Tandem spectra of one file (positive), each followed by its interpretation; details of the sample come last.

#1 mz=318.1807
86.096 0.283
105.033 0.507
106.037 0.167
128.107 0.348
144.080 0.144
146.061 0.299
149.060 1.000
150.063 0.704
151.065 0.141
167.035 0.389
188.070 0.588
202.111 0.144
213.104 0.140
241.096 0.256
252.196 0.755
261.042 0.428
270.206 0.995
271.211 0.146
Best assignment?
Fragments with one fitting formula: 86.096 C5H12N+. Possible markers: 86.096 (leucine or isoleucine immonium). tR 206 s.

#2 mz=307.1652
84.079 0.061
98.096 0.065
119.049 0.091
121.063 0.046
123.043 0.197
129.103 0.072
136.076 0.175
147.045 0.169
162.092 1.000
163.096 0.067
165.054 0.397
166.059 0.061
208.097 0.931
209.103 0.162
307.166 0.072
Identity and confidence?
Candidate ion formulas, none certain: C16H23N2O4+, score 0.51. Top candidate: [M+H]+ of C16H22N2O4. If C16H23N2O4+: peaks explained: 208.097 C11H14NO3+, 165.054 C9H9O3+, 162.092 C10H12NO+, 147.045 C9H7O2+, 136.076 C8H10NO+, 129.103 C6H13N2O+, 123.043 C7H7O2+, 119.049 C8H7O+, 98.096 C6H12N+, 84.079 C5H10N+. tR 95 s.

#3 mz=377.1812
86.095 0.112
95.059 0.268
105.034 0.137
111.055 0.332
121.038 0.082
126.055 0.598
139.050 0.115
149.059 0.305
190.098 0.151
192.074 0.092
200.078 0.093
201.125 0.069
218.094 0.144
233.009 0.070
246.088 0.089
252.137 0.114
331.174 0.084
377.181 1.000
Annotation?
Best ion formula, uncertain: C18H25N4O5+. This scan alone may not settle the call. tR 115 s.
Peak formulas, by exact mass: 86.095: C5H12N+; 95.059: C5H7N2+; 105.034: C7H5O+; 111.055: C5H7N2O+; 126.055: C6H8NO2+; 139.050: C6H7N2O2+; 149.059: C9H9O2+; 190.098: C10H12N3O+ (loss of C8H13NO4); 201.125: C9H17N2O3+ (loss of C9H8N2O2); 246.088: C12H12N3O3+ (loss of C6H13NO2); 331.174: C17H23N4O3+ (loss of CH2O2); 377.181: precursor
Chance of each structure for C18H24N4O5 [M+H]+: Phe-Asn-Pro, NC(=O)CC(NC(=O)C(N)Cc1ccccc1)C(=O)N1CCCC1C(=O)O 31%; not listed 69%

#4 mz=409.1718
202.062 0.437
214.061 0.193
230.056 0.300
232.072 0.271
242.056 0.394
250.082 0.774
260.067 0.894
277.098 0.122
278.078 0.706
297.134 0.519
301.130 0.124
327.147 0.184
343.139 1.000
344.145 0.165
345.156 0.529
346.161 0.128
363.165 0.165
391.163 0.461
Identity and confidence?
Mass differences fit H2O to 391.163, CH2O2 to 363.165, CH2O2 + H2O to 345.156. Candidate ion formulas, none certain: C18H25N4O7+, score 0.52. Top candidate: [M+H]+ of C18H24N4O7. If C18H25N4O7+: fragments: 391.163 C18H23N4O6+, 363.165 C17H23N4O5+, 345.156 C17H21N4O4+, 343.139 C17H19N4O4+, 278.078 C12H12N3O5+, 277.098 C17H13N2O2+, 260.067 C12H10N3O4+, 250.082 C11H12N3O4+, 232.072 C11H10N3O3+, 230.056 C11H8N3O3+, 214.061 C11H8N3O2+, 202.062 C10H8N3O2+. tR 200 s.

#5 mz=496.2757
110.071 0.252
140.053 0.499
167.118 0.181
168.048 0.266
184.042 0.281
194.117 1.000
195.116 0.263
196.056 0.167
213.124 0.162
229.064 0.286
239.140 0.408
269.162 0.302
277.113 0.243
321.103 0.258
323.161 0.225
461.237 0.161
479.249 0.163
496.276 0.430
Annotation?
Mass differences fit NH3 to 479.249, H2O + NH3 to 461.237. tR 193 s.

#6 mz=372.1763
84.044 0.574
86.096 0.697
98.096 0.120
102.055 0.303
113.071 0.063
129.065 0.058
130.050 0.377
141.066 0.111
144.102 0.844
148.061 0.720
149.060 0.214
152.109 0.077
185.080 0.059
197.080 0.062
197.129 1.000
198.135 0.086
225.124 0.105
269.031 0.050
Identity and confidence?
Likely formula C16H25N3O7 ([M+H]+, ion C16H26N3O7+). tR 137 s.
Peak formulas, by exact mass: 84.044: C4H6NO+; 86.096: C5H12N+; 98.096: C6H12N+; 102.055: C4H8NO2+; 113.071: C5H9N2O+; 129.065: C5H9N2O2+; 130.050: C5H8NO3+; 141.066: C6H9N2O2+; 144.102: C7H14NO2+; 148.061: C5H10NO4+; 149.060: C9H9O2+; 185.080: C9H13O4+ (loss of C7H13N3O3); 197.080: C10H13O4+ (loss of C6H13N3O3); 197.129: C10H17N2O2+ (loss of C6H9NO5); 225.124: C11H17N2O3+ (loss of C5H9NO4)
Chance of each structure: Glu-Leu-Glu, CC(C)CC(NC(=O)C(N)CCC(=O)O)C(=O)NC(CCC(=O)O)C(=O)O as [M+H-H2O]+ 7%; CC(C)CC(NC(=O)C1CCC(=O)N1)C(=O)NC(CCC(=O)O)C(=O)O as [M+H]+ (in silico) 7%; not listed 86%

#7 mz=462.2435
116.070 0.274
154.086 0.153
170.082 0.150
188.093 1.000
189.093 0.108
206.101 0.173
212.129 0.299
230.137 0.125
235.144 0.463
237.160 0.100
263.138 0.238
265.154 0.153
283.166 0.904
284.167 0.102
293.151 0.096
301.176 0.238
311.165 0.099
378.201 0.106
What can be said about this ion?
Likely formula C20H35N3O9 ([M+H]+, ion C20H36N3O9+). tR 130 s.
Peak formulas, by exact mass: 116.070: C5H10NO2+; 154.086: C8H12NO2+; 170.082: C8H12NO3+; 188.093: C8H14NO4+; 206.101: C8H16NO5+; 212.129: C11H18NO3+; 230.137: C11H20NO4+; 235.144: C13H19N2O2+; 237.160: C13H21N2O2+; 265.154: C14H21N2O3+ (loss of C6H15NO6); 283.166: C14H23N2O4+ (loss of C6H13NO5); 301.176: C14H25N2O5+ (loss of C6H11NO4); 378.201: C19H28N3O5+ (loss of CH8O4)
Chance of each structure for C20H35N3O9 [M+H]+: CC(C)CC(NC(=O)C(C)NCC(=O)C(O)C(O)C(O)CO)C(=O)N1CCCC1C(=O)O (in silico) 7%; CCC(C)C(NC(=O)C(C)NCC(=O)C(O)C(O)C(O)CO)C(=O)N1CCCC1C(=O)O (in silico) 5%; not listed 88%

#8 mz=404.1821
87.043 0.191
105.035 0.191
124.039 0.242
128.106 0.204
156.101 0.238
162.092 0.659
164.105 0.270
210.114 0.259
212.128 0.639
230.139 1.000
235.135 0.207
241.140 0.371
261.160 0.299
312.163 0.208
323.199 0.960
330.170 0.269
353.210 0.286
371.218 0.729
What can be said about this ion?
Fragments with one fitting formula: 87.043 C4H7O2+. tR 168 s.

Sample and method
Organism or sample type: Homo sapiens
Acquired on: maXis
Preparation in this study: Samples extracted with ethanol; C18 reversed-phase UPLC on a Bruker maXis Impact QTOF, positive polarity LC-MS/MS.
Method: C18 RP-UPLC maXis Impact positive mode
Clinical group: healthy late preterm infant
Material: feces
